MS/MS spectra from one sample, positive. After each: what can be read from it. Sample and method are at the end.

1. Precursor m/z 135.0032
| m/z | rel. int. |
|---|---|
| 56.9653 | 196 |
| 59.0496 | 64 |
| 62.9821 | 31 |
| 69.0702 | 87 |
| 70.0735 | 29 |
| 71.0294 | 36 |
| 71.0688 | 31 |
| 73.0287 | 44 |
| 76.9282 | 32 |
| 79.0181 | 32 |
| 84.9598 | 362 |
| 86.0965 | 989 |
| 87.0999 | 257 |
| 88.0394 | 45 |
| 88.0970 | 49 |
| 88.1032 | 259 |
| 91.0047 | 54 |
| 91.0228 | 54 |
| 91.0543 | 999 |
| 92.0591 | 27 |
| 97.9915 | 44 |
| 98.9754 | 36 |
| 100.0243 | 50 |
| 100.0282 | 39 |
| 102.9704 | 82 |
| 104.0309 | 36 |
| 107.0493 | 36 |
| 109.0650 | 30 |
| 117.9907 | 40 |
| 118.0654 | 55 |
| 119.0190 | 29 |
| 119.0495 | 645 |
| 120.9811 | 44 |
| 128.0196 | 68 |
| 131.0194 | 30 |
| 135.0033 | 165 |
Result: No annotation. Observed at 0.5 min.

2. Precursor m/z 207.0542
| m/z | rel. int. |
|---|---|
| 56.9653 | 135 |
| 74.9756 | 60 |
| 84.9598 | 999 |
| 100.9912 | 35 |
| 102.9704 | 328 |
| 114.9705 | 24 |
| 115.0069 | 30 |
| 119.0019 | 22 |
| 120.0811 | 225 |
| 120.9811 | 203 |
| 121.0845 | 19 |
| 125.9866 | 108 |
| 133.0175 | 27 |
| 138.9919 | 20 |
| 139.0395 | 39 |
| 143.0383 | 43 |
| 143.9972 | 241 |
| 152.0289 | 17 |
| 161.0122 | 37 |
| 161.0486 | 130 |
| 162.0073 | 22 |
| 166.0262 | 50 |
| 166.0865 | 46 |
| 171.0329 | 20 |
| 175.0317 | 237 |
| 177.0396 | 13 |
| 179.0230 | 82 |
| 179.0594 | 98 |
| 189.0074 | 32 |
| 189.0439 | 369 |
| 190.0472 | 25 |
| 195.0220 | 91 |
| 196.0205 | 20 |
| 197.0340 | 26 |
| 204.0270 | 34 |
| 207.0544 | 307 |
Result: Probably not a sample metabolite as such: calcium adduct ion, CaC6H15O5+. Observed at 0.5 min.

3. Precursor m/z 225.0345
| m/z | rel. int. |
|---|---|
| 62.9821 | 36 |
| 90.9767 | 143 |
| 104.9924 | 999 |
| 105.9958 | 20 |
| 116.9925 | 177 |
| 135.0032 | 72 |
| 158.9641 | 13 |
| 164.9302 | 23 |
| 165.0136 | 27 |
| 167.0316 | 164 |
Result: Tentative formulas, best first: C7H14O4PS+, score 0.15. Observed at 0.3 min.

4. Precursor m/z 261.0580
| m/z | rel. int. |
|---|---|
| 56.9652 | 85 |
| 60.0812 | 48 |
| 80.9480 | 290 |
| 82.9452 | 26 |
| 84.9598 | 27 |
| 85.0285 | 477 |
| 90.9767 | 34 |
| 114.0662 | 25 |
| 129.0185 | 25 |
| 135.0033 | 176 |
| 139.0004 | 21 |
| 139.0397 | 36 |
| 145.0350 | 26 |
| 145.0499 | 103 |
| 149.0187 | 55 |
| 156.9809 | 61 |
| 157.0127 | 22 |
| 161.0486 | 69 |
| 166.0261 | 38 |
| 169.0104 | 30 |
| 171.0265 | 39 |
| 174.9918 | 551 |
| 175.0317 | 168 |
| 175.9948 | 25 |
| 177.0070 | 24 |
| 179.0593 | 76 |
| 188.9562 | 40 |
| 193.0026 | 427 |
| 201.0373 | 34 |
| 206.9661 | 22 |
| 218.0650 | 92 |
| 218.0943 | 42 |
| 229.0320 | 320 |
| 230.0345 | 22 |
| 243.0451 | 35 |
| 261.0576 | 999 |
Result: Ion formula C8H14NaO8+; adduct and structure open. A better scan would help confirm this. Observed at 0.4 min.

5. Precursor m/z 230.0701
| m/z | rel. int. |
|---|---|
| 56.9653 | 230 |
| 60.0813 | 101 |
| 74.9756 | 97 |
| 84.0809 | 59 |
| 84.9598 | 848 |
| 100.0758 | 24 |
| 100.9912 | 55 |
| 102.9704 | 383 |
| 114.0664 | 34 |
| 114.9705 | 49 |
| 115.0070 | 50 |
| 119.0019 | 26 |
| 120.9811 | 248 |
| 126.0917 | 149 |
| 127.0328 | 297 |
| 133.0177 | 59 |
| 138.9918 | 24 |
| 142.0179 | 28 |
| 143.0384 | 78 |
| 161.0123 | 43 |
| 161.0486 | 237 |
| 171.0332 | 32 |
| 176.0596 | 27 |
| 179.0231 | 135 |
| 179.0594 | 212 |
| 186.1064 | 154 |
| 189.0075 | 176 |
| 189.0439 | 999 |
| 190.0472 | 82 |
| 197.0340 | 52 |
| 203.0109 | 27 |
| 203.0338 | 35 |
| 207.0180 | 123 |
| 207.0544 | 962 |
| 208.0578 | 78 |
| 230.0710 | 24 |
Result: Probably not a sample metabolite as such: calcium adduct ion, CaC8H16NO4+. Observed at 0.5 min.

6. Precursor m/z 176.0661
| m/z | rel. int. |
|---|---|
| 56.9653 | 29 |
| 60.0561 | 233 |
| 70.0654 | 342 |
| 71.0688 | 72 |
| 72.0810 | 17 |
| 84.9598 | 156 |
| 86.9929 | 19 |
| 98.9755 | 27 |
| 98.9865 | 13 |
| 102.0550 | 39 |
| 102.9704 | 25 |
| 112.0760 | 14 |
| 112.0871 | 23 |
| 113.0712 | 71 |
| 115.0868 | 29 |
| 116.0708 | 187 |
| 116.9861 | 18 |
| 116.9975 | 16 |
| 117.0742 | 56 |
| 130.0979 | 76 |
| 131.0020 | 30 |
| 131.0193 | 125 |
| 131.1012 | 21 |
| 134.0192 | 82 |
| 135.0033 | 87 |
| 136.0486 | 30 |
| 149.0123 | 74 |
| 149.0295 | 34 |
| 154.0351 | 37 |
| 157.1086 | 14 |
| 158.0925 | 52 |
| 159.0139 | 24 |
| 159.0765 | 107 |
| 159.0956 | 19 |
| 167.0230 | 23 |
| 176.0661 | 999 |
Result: Mass differences fit C3H6 to 134.0192. Small ions: 113.0712 C5H9N2O+, 102.0550 C4H8NO2+. Observed at 0.4 min.

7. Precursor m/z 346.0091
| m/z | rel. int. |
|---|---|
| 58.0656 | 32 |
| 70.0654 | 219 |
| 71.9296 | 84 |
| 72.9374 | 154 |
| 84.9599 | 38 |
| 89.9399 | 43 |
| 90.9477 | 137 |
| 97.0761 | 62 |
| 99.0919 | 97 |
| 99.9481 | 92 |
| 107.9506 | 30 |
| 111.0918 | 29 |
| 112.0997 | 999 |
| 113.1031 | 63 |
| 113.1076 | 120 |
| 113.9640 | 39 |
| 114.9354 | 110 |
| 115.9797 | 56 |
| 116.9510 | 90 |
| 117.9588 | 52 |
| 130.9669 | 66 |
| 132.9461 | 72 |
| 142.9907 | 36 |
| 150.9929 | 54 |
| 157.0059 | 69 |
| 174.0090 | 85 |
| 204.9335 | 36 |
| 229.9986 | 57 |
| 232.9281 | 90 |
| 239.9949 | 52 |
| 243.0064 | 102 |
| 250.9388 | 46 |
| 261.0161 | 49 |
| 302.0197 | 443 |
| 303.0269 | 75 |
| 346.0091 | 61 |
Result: Probably not a sample metabolite as such: iron adduct ion, FeC10H14N2O8+. Observed at 0.5 min.

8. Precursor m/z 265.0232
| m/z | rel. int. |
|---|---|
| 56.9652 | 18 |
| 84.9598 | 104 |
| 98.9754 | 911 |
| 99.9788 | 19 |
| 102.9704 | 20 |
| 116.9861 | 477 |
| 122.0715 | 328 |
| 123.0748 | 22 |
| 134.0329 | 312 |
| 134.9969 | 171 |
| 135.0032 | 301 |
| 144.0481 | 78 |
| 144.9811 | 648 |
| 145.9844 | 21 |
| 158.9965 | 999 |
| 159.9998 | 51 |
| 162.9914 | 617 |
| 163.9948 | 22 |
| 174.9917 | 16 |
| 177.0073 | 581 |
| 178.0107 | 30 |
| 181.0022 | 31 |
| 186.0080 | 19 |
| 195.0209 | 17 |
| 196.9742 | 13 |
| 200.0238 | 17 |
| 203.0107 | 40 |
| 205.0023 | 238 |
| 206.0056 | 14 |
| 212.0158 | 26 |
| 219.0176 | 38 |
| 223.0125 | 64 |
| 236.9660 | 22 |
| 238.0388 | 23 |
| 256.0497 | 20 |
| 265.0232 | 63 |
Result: Probably not a sample metabolite as such: calcium adduct ion, CaC7H13O8+. Observed at 0.4 min.

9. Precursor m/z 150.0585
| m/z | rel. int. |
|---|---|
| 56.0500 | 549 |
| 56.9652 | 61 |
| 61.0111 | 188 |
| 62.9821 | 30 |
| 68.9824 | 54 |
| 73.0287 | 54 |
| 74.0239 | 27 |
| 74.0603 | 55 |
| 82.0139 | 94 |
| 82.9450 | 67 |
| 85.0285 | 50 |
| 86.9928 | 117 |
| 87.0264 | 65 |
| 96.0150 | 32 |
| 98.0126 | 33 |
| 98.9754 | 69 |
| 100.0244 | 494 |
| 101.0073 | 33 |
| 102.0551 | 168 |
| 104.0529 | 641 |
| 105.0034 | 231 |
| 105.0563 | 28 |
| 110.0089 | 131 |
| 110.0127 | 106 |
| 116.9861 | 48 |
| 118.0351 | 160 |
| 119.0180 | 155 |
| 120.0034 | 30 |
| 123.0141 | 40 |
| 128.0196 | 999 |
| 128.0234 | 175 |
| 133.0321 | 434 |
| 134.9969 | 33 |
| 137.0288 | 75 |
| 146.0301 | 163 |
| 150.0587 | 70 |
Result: Ion formula C5H12NO2S+; adduct and structure open. Much of the strong signal is not assigned to this ion. Observed at 0.3 min.

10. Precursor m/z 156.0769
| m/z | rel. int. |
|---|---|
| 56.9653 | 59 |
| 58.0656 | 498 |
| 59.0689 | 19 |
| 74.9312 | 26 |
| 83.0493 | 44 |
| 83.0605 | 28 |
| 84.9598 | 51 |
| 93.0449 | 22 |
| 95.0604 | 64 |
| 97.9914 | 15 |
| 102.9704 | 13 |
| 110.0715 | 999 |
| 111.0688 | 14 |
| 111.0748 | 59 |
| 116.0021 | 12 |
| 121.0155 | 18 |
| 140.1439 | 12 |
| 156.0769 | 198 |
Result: [M+H]+ of C6H9N3O2, probably histidine, NC(Cc1c[nH]cn1)C(=O)O. Observed at 0.5 min.
Peaks: m/z 156.0769 precursor | m/z 110.0715 C5H8N3+ histidine immonium | m/z 95.0604 C5H7N2+ (CH3NO2 lost) | m/z 83.0493 C5H7O+ (CH3N3O lost) | m/z 58.0656 C3H8N+ (C3H2N2O2 lost)
Chance of each structure for C6H9N3O2 [M+H]+: 0.88 histidine, NC(Cc1c[nH]cn1)C(=O)O | 0.12 none of these

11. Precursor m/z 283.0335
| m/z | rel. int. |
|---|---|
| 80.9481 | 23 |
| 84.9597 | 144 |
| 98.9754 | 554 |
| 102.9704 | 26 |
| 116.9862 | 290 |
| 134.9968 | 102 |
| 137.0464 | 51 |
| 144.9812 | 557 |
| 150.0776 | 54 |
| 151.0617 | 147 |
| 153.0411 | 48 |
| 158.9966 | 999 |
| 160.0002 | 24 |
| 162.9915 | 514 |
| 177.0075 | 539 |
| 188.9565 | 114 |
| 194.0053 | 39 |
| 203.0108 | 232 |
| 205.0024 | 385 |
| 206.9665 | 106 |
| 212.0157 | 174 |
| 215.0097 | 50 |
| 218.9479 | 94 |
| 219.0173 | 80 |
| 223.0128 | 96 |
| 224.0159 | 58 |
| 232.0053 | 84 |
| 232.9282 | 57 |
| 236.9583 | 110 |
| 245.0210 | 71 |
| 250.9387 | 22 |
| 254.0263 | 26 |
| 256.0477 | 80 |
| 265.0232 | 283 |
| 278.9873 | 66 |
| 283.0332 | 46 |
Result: Reads as metal adduct ion. Observed at 0.5 min.

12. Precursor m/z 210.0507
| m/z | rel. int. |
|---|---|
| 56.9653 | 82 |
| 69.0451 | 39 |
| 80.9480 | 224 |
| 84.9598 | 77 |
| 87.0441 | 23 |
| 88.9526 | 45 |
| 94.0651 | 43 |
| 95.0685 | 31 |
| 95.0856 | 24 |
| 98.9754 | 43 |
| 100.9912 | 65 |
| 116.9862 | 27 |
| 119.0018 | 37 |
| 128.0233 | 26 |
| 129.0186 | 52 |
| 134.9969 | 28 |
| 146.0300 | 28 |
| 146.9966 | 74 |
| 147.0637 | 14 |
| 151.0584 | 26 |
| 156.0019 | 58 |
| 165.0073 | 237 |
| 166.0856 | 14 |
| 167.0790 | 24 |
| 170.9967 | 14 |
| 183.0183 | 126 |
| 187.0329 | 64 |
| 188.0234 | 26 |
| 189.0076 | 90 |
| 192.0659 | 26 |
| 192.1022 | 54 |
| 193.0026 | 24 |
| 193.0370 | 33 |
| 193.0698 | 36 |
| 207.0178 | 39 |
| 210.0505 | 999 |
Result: Small ions: 129.0186 C5H5O4+, 87.0441 C4H7O2+, 69.0451 C3H5N2+. Observed at 0.5 min.

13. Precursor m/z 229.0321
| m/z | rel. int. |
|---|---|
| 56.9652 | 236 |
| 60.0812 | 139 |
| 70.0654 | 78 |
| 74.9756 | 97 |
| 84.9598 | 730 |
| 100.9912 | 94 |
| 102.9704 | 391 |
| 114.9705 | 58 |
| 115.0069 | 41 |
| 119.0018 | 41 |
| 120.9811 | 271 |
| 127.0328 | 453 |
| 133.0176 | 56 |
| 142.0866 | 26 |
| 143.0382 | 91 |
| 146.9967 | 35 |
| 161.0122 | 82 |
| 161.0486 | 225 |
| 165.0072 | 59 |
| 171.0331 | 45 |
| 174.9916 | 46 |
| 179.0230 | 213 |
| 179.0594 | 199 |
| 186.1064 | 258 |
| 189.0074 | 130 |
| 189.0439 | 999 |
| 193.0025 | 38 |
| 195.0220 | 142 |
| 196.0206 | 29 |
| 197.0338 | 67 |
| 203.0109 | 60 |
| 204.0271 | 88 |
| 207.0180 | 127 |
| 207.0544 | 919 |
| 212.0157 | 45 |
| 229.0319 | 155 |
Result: Unknown. Observed at 0.4 min.

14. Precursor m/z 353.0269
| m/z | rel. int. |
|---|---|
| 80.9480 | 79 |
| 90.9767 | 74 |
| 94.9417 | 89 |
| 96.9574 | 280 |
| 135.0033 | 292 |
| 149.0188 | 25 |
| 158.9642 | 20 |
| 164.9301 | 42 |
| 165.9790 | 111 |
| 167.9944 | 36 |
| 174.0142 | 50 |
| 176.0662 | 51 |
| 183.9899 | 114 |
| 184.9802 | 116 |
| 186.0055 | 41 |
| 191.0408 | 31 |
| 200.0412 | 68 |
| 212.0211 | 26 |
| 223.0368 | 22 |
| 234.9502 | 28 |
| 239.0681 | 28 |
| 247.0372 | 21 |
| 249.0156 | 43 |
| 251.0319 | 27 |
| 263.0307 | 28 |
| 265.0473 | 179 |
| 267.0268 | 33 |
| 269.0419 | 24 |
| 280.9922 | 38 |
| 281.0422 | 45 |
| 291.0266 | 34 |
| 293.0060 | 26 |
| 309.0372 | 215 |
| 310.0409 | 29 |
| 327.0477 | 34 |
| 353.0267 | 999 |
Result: Probably not a sample metabolite as such: calcium adduct ion, CaC10H14N2O8Na+. A better scan would help confirm this. Observed at 0.4 min.

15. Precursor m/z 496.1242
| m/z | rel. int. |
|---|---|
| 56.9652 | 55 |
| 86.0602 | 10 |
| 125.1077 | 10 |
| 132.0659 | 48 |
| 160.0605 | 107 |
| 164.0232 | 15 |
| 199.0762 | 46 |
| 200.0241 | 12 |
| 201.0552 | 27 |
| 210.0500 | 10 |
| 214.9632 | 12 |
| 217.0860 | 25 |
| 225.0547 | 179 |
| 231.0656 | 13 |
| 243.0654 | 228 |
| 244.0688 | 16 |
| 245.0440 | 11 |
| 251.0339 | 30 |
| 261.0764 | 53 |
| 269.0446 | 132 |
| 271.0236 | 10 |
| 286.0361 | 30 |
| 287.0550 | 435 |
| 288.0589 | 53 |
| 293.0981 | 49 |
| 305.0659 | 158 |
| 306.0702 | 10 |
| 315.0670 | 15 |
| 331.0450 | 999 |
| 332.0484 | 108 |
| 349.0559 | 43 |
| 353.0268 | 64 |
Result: Tentative formulas, best first: C25H22NO10+, score 0.66. Assuming C25H22NO10+: peaks explained: 349.0559 C16H13O9+, 331.0450 C16H11O8+, 305.0659 C15H13O7+, 287.0550 C15H11O6+, 269.0446 C15H9O5+, 261.0764 C14H13O5+, 243.0654 C14H11O4+, 225.0547 C14H9O3+, 199.0762 C13H11O2+, 160.0605 C6H10NO4+. Observed at 0.5 min.

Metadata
Source: Mus musculus
Instrument: Q Exactive
Material: blood plasma
Time: 10 weeks
Project: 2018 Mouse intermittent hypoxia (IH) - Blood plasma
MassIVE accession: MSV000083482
